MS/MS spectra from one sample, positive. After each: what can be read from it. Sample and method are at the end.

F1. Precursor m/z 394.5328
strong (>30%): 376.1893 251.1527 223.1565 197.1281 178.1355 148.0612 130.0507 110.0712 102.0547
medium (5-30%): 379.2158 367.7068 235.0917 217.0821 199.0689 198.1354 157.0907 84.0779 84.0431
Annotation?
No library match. No formula scored well. By mass alone: 102.0547 C4H8NO2+. Elutes at 1.6 min.

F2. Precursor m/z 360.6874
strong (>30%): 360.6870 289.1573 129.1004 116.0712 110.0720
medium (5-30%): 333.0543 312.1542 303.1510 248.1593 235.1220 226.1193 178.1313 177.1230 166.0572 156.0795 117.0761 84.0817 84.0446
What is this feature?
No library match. No formula scored well. By mass alone: 116.0712 C5H10NO2+, 84.0817 C5H10N+, 84.0446 C4H6NO+. Possible markers: 84.0817 (lysine or pipecolate immonium), 84.0446 (glutamate or glutamine fragment). Elutes at 1.6 min.

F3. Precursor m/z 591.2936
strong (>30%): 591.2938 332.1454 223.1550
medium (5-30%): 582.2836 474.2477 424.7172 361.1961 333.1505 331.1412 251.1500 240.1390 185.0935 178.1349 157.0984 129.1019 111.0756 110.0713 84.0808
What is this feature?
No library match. No formula scored well. By mass alone: 84.0808 C5H10N+. Possible markers: 84.0808 (lysine or pipecolate immonium). Elutes at 1.6 min.

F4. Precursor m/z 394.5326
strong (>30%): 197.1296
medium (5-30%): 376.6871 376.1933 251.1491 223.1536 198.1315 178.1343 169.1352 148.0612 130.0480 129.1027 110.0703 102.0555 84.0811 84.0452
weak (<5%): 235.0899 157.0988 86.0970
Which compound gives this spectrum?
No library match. No formula scored well. By mass alone: 102.0555 C4H8NO2+, 84.0811 C5H10N+, 84.0452 C4H6NO+. Elutes at 1.6 min.

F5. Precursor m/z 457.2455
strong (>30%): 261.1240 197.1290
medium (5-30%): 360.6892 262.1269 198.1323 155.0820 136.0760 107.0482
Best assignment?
Tentatively Mabetailiamide, CC(C)C1NC(=O)C2CCCN2C(=O)C(Cc2ccc(O)cc2)NC(=O)C2CCCN2C1=O or a related isomer (C24H32N4O5, [M+H]+). Likely class: Carboxylic acids and derivatives. Elutes at 1.6 min.
Structure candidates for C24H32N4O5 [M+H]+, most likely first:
  Mabetailiamide, CC(C)C1NC(=O)C2CCCN2C(=O)C(Cc2ccc(O)cc2)NC(=O)C2CCCN2C1=O: 59%
  none of these: 41%
Fragment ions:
  197.1290: C10H17N2O2+
  155.0820: C7H11N2O2+
  136.0760: C8H10NO+
  107.0482: C7H7O+

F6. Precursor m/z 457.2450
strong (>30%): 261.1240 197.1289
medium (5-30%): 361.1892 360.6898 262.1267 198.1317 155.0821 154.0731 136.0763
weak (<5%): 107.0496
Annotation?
Tentatively Mabetailiamide, CC(C)C1NC(=O)C2CCCN2C(=O)C(Cc2ccc(O)cc2)NC(=O)C2CCCN2C1=O or a related isomer (C24H32N4O5, [M+H]+). Likely class: Carboxylic acids and derivatives. Elutes at 1.6 min.
Structure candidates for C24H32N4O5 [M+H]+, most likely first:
  Mabetailiamide, CC(C)C1NC(=O)C2CCCN2C(=O)C(Cc2ccc(O)cc2)NC(=O)C2CCCN2C1=O: 59%
  none of these: 41%
Fragment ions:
  197.1289: C10H17N2O2+
  155.0821: C7H11N2O2+
  136.0763: C8H10NO+
  107.0496: C7H7O+

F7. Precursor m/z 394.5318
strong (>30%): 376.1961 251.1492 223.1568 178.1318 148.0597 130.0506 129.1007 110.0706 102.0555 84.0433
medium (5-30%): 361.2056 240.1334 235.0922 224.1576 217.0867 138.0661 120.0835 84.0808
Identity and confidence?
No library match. No formula scored well. By mass alone: 102.0555 C4H8NO2+, 84.0808 C5H10N+. Possible markers: 84.0808 (lysine or pipecolate immonium). Elutes at 1.6 min.

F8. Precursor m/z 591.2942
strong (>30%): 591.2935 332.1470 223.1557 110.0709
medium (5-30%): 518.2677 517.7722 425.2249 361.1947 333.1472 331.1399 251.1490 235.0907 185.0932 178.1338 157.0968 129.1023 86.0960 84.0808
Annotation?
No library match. No formula scored well. By mass alone: 86.0960 C5H12N+, 84.0808 C5H10N+. Possible markers: 84.0808 (lysine or pipecolate immonium). Elutes at 1.6 min.

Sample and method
Organism listed for the study: Escherichia coli
MS platform: maXis 4G
Study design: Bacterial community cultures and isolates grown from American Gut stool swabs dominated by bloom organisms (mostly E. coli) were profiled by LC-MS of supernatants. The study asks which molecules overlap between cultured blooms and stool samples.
Medium: tryptic soy broth
Extract: solid-phase extraction, methanol eluate
Material: culture supernatant
Study: AMG Bloom Attack
MassIVE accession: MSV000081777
